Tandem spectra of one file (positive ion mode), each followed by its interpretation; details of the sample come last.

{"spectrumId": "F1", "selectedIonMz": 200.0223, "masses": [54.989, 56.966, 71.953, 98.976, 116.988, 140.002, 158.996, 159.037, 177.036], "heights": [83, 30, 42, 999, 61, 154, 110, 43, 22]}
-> Reads as calcium adduct ion (CaC6H10NO4+). Estimated probability 0.80. Retention time: 6.1 min.

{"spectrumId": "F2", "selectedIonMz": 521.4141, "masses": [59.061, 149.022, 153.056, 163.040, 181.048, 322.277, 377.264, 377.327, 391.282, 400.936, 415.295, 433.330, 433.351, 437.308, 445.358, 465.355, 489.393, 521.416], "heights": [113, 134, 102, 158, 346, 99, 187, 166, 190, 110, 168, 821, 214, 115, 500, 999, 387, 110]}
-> Mass differences fit CH4O to 489.393, C4H8 to 465.355. Small ions: 59.061 C2H7N2+. No confident formula. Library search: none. Retention time: 6.0 min.

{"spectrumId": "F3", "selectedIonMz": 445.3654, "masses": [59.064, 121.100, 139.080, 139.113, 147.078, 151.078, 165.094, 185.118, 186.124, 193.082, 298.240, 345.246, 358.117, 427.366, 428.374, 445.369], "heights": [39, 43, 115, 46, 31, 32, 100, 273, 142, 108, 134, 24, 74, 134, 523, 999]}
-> The ion is C29H49O3+. A better scan would help confirm this. Retention time: 6.1 min.

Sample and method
Organism or sample type: Homo sapiens
Study design: Lipidomics of retinal exudates in Coats disease, comparing subretinal fluid and cyst/blood-derived material with plasma from patients and a control. Pooled plasma, lipid standards and experiment pools serve as quality and reference samples.
Clinical group: control
Material: subretinal fluid
Project: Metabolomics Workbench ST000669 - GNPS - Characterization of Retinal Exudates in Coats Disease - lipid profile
